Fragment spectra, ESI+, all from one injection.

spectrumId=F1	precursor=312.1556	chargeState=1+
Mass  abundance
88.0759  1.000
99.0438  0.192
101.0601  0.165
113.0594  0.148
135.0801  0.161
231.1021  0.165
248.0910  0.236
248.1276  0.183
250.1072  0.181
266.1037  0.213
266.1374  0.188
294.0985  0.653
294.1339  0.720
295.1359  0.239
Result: By mass alone: 101.0601 C5H9O2+, 88.0759 C4H10NO+. Formula: undetermined. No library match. Elutes at 3.5 min.

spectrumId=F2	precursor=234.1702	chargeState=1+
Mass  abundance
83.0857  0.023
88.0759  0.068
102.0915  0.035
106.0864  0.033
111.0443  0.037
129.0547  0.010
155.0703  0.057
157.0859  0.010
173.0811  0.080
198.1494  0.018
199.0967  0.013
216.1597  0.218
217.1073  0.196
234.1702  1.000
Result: Tentative composition C11H24NO4+. The call may need more than this one scan. (p = 0.81). Elutes at 1.2 min.
Annotated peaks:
83.0857 C6H11+
88.0759 C4H10NO+
102.0915 C5H12NO+
106.0864 C4H12NO2+
111.0443 C6H7O2+
157.0859 C8H13O3+
198.1494 C11H20NO2+
216.1597 C11H22NO3+
234.1702 C11H24NO4+ precursor

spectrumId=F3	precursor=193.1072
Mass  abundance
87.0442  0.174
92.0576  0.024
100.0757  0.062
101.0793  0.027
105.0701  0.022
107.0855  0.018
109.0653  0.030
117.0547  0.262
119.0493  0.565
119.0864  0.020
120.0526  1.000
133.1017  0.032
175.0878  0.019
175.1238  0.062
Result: Ion formula C8H17O5+; adduct and structure open. A better scan would help confirm this. Elutes at 2.8 min.

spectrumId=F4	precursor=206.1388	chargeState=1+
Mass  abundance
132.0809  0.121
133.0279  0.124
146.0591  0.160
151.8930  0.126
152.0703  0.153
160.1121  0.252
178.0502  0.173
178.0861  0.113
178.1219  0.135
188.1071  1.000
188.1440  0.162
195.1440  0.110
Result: Tentative composition C9H20NO4+. A better scan would help confirm this. Elutes at 2.9 min.

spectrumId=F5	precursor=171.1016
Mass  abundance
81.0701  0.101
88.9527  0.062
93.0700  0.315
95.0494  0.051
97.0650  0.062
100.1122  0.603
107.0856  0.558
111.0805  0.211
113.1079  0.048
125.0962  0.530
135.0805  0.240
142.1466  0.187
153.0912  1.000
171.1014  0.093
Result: Ion C9H15O3+, likely [M+H]+ of C9H14O3; structure open. A better scan would help confirm this. (p = 0.90). Elutes at 3.7 min.
Annotated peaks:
81.0701 C6H9+
93.0700 C7H9+
95.0494 C6H7O+
97.0650 C6H9O+
107.0856 C8H11+
111.0805 C7H11O+
125.0962 C8H13O+
135.0805 C9H11O+
153.0912 C9H13O2+
171.1014 C9H15O3+ precursor
Chance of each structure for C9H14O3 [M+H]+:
5-(4-oxopentyl)oxolan-2-one, CC(=O)CCCC1CCC(=O)O1 (0.26)
6-(3-oxobutyl)oxan-2-one, CC(=O)CCC1CCCC(=O)O1 (0.07)
not listed (0.67)

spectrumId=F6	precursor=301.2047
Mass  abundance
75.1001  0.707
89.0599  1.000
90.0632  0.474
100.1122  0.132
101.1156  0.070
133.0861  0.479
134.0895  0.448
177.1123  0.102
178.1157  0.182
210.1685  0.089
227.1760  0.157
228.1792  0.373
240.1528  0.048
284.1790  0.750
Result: Neutral losses: NH3 to 284.1790. By mass alone: 100.1122 C6H14N+, 89.0599 C4H9O2+. Formula: undetermined. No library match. Elutes at 3.0 min.

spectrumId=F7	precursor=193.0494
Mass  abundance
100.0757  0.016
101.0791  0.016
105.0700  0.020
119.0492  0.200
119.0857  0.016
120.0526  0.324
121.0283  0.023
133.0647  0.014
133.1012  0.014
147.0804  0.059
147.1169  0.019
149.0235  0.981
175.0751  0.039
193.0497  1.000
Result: Tentative composition C10H9O4+. (p = 0.82). Elutes at 4.5 min.
Annotated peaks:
119.0492 C8H7O+
149.0235 C8H5O3+
193.0497 C10H9O4+ precursor

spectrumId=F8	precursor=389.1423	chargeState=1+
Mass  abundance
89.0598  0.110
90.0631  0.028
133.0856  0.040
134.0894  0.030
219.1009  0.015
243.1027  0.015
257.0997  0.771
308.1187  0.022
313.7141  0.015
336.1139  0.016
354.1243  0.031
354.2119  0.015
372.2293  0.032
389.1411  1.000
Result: Neutral losses: C5H8O4 to 257.0997. By mass alone: 89.0598 C4H9O2+. Formula: undetermined. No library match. Elutes at 3.7 min.

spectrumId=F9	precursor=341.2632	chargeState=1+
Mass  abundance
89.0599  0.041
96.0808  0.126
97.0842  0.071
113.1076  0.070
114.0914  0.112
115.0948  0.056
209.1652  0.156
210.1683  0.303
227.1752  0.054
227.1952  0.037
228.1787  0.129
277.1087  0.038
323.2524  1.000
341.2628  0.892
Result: Tentative composition C18H34N3O3+. The selected precursor is its M+1 isotope peak. Elutes at 3.8 min.

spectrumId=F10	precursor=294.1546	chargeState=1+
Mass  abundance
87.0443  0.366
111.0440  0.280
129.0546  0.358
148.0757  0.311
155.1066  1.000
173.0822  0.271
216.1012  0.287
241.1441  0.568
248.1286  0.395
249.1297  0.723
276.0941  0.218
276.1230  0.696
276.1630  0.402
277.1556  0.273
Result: Ion formula C12H24NO7+; adduct and structure open. A better scan would help confirm this. Elutes at 3.8 min.

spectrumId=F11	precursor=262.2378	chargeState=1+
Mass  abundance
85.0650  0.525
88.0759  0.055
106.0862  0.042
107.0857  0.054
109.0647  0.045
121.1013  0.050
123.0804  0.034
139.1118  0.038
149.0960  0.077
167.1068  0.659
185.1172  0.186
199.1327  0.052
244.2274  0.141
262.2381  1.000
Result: Neutral losses: H2O to 244.2274. By mass alone: 106.0862 C4H12NO2+, 88.0759 C4H10NO+. Formula: undetermined. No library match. Elutes at 4.2 min.

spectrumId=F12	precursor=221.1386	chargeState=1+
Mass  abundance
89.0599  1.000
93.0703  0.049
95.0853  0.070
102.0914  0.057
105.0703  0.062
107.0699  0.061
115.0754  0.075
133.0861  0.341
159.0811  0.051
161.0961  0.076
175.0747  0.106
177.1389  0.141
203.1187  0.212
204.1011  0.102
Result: By mass alone: 107.0699 C4H11O3+, 89.0599 C4H9O2+. Formula candidates: C10H21O5+ 0.46. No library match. Elutes at 3.2 min.

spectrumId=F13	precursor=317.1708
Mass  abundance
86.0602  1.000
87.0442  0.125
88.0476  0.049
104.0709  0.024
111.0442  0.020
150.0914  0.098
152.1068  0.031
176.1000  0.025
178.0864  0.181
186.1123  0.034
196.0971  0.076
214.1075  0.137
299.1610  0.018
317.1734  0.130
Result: [M+H]+ of C14H24N2O6; best candidate, uncertain: 4-{5-[(3-carboxypropyl)carbamoyl]pentanamido}butanoic acid, O=C(O)CCCNC(=O)CCCCC(=O)NCCCC(=O)O. Class: Carboxylic acids and derivatives. (p = 0.57). Elutes at 2.8 min.
Annotated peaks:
86.0602 C4H8NO+
87.0442 C4H7O2+
150.0914 C9H12NO+
196.0971 C10H14NO3+
214.1075 C10H16NO4+
317.1734 C14H25N2O6+ precursor
Chance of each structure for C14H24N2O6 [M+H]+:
4-{5-[(3-carboxypropyl)carbamoyl]pentanamido}butanoic acid, O=C(O)CCCNC(=O)CCCCC(=O)NCCCC(=O)O (0.57)
not listed (0.43)

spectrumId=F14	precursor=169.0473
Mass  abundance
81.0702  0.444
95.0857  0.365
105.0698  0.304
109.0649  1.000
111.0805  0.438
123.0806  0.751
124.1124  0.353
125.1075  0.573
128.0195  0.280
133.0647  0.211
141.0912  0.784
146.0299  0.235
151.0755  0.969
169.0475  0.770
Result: Tentative composition C6H10NaO4+. The call may need more than this one scan. Some main peaks are unassigned, so the spectrum may be mixed. Elutes at 2.4 min.

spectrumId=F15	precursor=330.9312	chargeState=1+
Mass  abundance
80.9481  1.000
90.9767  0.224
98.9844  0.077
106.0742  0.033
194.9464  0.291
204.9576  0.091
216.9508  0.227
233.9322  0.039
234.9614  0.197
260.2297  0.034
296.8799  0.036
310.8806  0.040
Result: Reads as inorganic or metal-containing ion. (p = 0.80). Elutes at 0.6 min.

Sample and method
Source given for the study: environmental samples
Acquired on: Q Exactive
Study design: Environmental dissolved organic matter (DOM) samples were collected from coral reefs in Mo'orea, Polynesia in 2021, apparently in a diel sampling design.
Material: reef water dissolved organic matter
Setting: coral reef
Dataset: Moorea2021 Diel PearlJam Recharge
MassIVE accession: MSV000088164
